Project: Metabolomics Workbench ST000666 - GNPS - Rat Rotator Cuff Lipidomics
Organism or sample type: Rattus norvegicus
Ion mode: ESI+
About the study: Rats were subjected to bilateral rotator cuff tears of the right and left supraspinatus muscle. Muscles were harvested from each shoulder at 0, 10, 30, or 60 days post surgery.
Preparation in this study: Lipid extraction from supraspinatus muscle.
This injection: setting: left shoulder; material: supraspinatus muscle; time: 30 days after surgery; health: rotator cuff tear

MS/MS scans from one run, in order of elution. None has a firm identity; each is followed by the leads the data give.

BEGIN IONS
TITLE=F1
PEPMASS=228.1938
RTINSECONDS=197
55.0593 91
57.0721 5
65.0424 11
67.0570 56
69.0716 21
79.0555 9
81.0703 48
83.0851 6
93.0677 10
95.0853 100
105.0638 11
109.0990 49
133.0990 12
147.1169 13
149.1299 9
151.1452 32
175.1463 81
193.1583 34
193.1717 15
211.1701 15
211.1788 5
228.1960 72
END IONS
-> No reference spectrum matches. No formula scored well. By mass alone: 95.0853 C7H11+, 83.0851 C6H11+.

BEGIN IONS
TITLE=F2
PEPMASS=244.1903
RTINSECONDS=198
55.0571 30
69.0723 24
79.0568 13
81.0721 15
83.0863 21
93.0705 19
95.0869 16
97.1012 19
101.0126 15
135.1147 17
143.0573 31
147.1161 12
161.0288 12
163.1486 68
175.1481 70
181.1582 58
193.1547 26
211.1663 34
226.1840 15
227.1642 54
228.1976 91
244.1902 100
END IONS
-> Tentative composition C13H26NO3+.

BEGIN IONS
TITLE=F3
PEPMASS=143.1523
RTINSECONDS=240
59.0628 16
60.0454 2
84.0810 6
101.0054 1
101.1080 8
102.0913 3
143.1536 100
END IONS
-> Ion C8H19N2+, likely [M+H]+ of C8H18N2; structure open.

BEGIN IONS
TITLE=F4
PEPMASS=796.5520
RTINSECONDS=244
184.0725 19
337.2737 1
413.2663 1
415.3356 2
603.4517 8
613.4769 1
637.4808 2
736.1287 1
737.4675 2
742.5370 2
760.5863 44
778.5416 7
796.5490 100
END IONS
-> Tentative composition C44H79NO9P+.

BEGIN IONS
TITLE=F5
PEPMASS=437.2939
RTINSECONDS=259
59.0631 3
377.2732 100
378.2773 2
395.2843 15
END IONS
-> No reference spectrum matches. No formula scored well. Losses from the precursor: C2H2O to 395.2843, C2H4O2 to 377.2732.

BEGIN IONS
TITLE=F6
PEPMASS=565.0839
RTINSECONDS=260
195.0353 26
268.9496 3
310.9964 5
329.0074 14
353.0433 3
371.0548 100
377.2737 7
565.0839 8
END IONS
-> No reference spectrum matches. Tentative formulas, best first: C16H27N2O16P2+, score 0.38.

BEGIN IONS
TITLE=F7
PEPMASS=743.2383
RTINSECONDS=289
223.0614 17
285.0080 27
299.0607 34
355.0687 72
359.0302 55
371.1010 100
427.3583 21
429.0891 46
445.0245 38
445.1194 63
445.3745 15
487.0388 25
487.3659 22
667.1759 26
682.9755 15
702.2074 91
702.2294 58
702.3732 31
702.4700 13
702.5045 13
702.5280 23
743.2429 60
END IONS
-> Reads as siloxane background ion.

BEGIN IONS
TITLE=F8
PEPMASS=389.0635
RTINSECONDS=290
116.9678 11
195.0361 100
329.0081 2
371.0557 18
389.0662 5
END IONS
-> The ion at 195.0361 would be the monomer if this is a proton-bound dimer. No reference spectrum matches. No formula scored well.

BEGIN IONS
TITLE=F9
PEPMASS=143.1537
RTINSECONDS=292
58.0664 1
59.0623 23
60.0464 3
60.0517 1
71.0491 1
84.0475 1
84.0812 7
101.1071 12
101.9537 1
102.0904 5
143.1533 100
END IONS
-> Ion C8H19N2+, likely [M+H]+ of C8H18N2; structure open.

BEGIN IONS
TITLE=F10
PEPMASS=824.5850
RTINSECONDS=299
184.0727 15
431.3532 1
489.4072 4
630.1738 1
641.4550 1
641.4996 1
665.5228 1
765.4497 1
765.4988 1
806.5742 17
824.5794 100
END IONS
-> Tentative composition C46H83NO9P+.
Assigned peaks: 824.5794: C46H83NO9P+ precursor | 806.5742: C46H81NO8P+ | 641.4550: C36H66O7P+ | 489.4072: C28H58O4P+ | 184.0727: C5H15NO4P+

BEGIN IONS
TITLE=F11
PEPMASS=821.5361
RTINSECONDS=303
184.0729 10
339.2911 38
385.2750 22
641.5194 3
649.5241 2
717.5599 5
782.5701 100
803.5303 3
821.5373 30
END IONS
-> Tentative composition C46H78O10P+.

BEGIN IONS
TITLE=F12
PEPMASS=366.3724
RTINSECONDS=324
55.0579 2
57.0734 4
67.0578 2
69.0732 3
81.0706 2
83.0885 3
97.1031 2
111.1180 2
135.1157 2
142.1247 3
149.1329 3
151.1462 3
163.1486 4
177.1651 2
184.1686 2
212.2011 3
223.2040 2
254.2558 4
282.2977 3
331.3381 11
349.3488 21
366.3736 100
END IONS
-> Tentatively the lipid FA 24:1 amide (C24H47NO, [M+H]+).
Assigned peaks: 366.3736: C24H48NO+ precursor | 349.3488: C24H45O+ | 331.3381: C24H43+ | 212.2011: C13H26NO+ | 163.1486: C12H19+ | 149.1329: C11H17+ | 111.1180: C8H15+ | 81.0706: C6H9+

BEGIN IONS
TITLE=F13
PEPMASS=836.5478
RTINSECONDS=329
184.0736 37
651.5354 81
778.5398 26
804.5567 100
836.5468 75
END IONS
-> Tentative composition C46H79NO10P+. Class: Glycerophospholipids.
Assigned peaks: 836.5468: C46H79NO10P+ precursor | 778.5398: C44H77NO8P+ | 184.0736: C5H15NO4P+

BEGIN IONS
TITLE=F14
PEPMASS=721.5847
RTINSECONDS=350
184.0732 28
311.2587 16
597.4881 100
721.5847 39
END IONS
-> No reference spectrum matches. Tentative formulas, best first: C39H82N2O7P+, score 0.16.

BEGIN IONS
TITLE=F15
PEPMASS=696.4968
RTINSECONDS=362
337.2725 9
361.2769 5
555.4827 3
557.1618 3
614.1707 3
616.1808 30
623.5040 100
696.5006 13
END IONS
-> Tentative composition C39H71NO7P+.
Assigned peaks: 696.5006: C39H71NO7P+ precursor | 623.5040: C37H70NO4P+• | 337.2725: C21H37O3+

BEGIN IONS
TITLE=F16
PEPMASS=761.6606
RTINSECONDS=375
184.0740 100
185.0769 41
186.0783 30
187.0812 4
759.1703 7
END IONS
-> Ion C43H90N2O6P+, likely [M+H]+ of C43H89N2O6P; structure open.
Assigned peaks: 184.0740: C5H15NO4P+

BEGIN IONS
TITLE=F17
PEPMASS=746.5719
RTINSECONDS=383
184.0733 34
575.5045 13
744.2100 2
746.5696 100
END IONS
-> Ion C41H81NO8P+, likely [M+H]+ of C41H80NO8P; structure open. Class: Glycerophospholipids.
Assigned peaks: 746.5696: C41H81NO8P+ precursor | 575.5045: C37H67O4+ | 184.0733: C5H15NO4P+

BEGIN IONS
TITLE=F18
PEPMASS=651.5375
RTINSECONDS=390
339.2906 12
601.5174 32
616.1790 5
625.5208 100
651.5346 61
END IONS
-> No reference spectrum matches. Tentative formulas, best first: C43H71O4+, score 0.35.

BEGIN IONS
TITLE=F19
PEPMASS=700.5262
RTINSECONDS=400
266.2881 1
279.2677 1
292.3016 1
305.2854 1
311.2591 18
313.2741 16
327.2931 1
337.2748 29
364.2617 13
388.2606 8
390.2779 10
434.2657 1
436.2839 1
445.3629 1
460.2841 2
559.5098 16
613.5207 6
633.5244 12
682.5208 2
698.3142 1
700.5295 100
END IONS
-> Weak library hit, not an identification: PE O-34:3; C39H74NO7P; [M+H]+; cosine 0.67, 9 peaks. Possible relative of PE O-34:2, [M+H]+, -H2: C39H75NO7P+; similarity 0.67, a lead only. Tentative formulas, best first: C39H75NO7P+, score 0.33; C41H70N3O6+, score 0.09.

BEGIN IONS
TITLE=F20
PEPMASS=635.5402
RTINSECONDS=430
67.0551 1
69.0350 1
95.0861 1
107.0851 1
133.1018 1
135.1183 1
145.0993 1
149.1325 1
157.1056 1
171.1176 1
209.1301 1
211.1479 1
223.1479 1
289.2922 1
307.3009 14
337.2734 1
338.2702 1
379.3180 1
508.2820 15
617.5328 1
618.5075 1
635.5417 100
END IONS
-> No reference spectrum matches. No formula scored well. By mass alone: 171.1176 C13H15+, 149.1325 C11H17+, 133.1018 C10H13+, 95.0861 C7H11+.

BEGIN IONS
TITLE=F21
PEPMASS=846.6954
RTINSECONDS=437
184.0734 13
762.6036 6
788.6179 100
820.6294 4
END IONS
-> Ion C48H97NO8P+, likely [M+H]+ of C48H96NO8P; structure open. Class: Glycerophospholipids.
Assigned peaks: 788.6179: C44H87NO8P+ | 762.6036: C42H85NO8P+ | 184.0734: C5H15NO4P+

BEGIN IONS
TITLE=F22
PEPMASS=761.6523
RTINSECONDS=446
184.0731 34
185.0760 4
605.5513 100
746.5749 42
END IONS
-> Ion C43H90N2O6P+, likely [M+H]+ of C43H89N2O6P; structure open. Class: Sphingolipids.
Assigned peaks: 184.0731: C5H15NO4P+
